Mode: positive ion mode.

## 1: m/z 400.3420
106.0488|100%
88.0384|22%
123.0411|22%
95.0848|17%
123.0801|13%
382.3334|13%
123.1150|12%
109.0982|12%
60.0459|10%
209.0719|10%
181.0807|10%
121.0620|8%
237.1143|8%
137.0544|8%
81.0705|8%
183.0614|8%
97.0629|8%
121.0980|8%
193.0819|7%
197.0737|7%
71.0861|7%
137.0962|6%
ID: Ion formula C23H46NO4+; adduct and structure open. A better scan would help confirm this. (p = 0.96). RT = 381 s.
Assigned peaks: 71.0861 = C5H11+; 81.0705 = C6H9+; 88.0384 = C3H6NO2+; 95.0848 = C7H11+; 106.0488 = C3H8NO3+; 123.0801 = C8H11O+; 137.0962 = C9H13O+; 382.3334 = C23H44NO3+

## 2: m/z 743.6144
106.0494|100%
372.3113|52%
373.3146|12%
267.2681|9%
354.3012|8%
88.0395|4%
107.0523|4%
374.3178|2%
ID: Tentatively Ser-C18:0, CCCCCCCCCCCCCCCCCC(=O)NC(CO)C(=O)O or a related isomer (C21H41NO4, [2M+H]+). This ion alone may not settle the call. (p = 0.55). RT = 355 s.
Assigned peaks: 88.0395 = C3H6NO2+; 106.0494 = C3H8NO3+; 267.2681 = C18H35O+; 354.3012 = C21H40NO3+; 372.3113 = C21H42NO4+

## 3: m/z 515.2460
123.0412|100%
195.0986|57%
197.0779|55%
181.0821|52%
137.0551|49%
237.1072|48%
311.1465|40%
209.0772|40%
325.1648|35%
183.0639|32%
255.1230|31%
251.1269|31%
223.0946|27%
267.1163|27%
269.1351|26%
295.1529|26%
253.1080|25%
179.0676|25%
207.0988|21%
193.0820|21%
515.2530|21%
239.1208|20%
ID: Best ion formula, uncertain: C21H35N6O9+. This spectrum alone may not be enough to confirm it. (p = 0.73). RT = 422 s.
Assigned peaks: 183.0639 = C9H11O4+; 207.0988 = C8H11N6O+

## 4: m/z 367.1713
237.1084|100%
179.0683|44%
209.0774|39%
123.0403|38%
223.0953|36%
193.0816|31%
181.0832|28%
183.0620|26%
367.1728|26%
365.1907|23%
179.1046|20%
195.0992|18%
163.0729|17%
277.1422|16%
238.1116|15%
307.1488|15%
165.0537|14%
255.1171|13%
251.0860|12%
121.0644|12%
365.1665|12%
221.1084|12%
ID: Best ion formula, uncertain: C17H28NaO7+. This spectrum alone may not be enough to confirm it. (p = 0.64). RT = 498 s.
Assigned peaks: 121.0644 = C8H9O+; 163.0729 = C8H12NaO2+; 165.0537 = C9H9O3+; 179.1046 = C9H16NaO2+; 183.0620 = C7H12NaO4+; 307.1488 = C15H24NaO5+; 367.1728 = C17H28NaO7+ (precursor)

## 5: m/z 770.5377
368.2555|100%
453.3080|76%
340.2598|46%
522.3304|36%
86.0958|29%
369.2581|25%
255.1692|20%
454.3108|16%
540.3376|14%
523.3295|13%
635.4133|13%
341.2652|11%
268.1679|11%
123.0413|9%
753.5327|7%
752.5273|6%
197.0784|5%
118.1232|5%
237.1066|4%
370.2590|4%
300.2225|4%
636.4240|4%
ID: Tentatively CCCCCCCC(=O)NCC(=O)NC(C)C(=O)NC(CC(C)C)C(=O)NC(C)(C)C(=O)NC(CO)C(=O)NC(C(=O)NC(CO)CC(C)C)C(C)CC or a related isomer (C38H71N7O9, [M+H]+). (p = 0.52). RT = 298 s.
Assigned peaks: 86.0958 = C5H12N+; 118.1232 = C6H16NO+; 255.1692 = C13H23N2O3+; 268.1679 = C18H22NO+; 340.2598 = C18H34N3O3+; 522.3304 = C26H44N5O6+; 752.5273 = C38H70N7O8+
Possible structures for C38H71N7O9 [M+H]+ (probability): 23% CCCCCCCC(=O)NCC(=O)NC(C)C(=O)NC(CC(C)C)C(=O)NC(C)(C)C(=O)NC(CO)C(=O)NC(C(=O)NC(CO)CC(C)C)C(C)CC; 77% not listed

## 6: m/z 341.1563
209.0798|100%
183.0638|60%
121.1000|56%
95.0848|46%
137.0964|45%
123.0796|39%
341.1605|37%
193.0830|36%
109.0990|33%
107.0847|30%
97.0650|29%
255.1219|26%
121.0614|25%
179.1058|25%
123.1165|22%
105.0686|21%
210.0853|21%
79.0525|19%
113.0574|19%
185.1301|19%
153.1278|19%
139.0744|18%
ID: Best ion formula, uncertain: C15H26NaO7+. This spectrum alone may not be enough to confirm it. (p = 0.69). RT = 332 s.
Assigned peaks: 95.0848 = C7H11+; 97.0650 = C6H9O+; 105.0686 = C8H9+; 107.0847 = C8H11+; 113.0574 = C4H10NaO2+; 121.0614 = C6H10NaO+; 121.1000 = C9H13+; 123.0796 = C8H11O+; 123.1165 = C9H15+; 137.0964 = C9H13O+; 139.0744 = C8H11O2+; 153.1278 = C10H17O+; 179.1058 = C11H15O2+

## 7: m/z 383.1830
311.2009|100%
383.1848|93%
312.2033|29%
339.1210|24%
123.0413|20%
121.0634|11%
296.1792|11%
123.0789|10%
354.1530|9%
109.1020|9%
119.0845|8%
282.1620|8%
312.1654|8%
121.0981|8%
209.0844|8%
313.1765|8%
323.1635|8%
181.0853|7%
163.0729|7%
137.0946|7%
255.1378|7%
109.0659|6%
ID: Best ion formula, uncertain: C21H28NaO5+. (p = 0.84). RT = 314 s.
Assigned peaks: 109.1020 = C8H13+; 119.0845 = C9H11+; 163.0729 = C8H12NaO2+; 255.1378 = C17H19O2+; 339.1210 = C18H20NaO5+; 383.1848 = C21H28NaO5+ (precursor)
Possible structures for C21H28O5 [M+Na]+ (probability): 21% Aldosterone, CC12CCC(=O)C=C1CCC1C2C(O)CC2(C=O)C(C(=O)CO)CCC12; 6% Cortisone, CC12CCC(=O)C=C1CCC1C2C(=O)CC2(C)C1CCC2(O)C(=O)CO; 73% not listed

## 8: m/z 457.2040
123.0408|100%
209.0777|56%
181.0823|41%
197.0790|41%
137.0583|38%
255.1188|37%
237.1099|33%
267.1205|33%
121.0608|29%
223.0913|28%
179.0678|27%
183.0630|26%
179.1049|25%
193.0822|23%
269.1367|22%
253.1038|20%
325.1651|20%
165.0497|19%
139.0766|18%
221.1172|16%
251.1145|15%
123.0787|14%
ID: C20H34NaO10+; most likely C20H34O10 as [M+Na]+. No structure assigned. A better scan would help confirm this. (p = 0.80). RT = 422 s.
Assigned peaks: 121.0608 = C6H10NaO+; 123.0787 = C6H12NaO+; 183.0630 = C7H12NaO4+; 221.1172 = C13H17O3+; 253.1038 = C11H18NaO5+; 325.1651 = C17H25O6+

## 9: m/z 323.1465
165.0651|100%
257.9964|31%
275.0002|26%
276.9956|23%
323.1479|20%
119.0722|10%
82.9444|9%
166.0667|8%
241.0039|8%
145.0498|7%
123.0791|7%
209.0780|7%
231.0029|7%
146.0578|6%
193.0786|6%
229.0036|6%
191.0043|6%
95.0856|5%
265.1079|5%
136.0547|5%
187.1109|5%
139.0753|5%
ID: Best ion formula, uncertain: C15H24NaO6+. This spectrum alone may not be enough to confirm it. Much of the strong signal is not assigned to this ion. RT = 189 s

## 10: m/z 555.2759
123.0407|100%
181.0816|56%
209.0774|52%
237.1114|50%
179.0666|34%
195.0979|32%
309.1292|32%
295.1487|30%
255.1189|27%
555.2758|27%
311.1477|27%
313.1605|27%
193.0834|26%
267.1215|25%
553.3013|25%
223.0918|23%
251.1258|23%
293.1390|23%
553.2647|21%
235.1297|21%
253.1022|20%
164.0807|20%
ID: Tentative formulas, best first: C26H44NaO11+, score 0.10. RT = 530 s

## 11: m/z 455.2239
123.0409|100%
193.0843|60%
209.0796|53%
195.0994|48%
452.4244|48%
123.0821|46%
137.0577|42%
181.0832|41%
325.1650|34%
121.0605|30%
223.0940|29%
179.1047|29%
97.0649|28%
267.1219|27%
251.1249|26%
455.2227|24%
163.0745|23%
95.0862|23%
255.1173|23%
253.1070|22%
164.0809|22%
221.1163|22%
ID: Small ions: 95.0862 C7H11+. RT = 368 s

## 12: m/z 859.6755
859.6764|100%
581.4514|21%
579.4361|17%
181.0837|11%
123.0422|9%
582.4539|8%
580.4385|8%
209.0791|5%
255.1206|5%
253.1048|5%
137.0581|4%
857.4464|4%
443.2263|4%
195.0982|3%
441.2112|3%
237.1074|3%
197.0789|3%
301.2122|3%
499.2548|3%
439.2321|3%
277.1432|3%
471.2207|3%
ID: Best ion formula, uncertain: C54H92NaO6+. RT = 478 s.
Assigned peaks: 277.1432 = C16H21O4+; 301.2122 = C18H30NaO2+; 859.6764 = C54H92NaO6+ (precursor)

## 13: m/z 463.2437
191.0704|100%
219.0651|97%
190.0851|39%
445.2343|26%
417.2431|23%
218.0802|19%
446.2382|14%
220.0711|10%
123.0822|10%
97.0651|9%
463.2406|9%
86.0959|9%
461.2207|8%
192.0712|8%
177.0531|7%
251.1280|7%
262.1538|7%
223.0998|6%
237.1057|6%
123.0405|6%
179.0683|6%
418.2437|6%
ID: Tentative formulas, best first: C24H35N2O7+, score 0.80. If right, neutral C24H34N2O7, [M+H]+. Under C24H35N2O7+: fragment formulas: 445.2343 C24H33N2O6+, 251.1280 C14H19O4+, 219.0651 C12H11O4+, 218.0802 C12H12NO3+, 191.0704 C11H11O3+, 190.0851 C11H12NO2+, 177.0531 C10H9O3+, 97.0651 C6H9O+, 86.0959 C5H12N+. Losses from the precursor: H2O to 445.2343. RT = 218 s

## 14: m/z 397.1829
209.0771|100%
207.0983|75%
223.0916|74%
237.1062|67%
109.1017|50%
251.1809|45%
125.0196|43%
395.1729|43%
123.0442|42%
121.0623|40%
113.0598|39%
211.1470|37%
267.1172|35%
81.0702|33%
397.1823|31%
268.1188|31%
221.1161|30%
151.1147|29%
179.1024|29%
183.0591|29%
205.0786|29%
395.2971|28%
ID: Small ions: 109.1017 C8H13+, 81.0702 C6H9+. RT = 354 s

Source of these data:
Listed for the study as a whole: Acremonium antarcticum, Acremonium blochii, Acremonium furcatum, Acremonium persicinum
MS platform: impact HD
Preparation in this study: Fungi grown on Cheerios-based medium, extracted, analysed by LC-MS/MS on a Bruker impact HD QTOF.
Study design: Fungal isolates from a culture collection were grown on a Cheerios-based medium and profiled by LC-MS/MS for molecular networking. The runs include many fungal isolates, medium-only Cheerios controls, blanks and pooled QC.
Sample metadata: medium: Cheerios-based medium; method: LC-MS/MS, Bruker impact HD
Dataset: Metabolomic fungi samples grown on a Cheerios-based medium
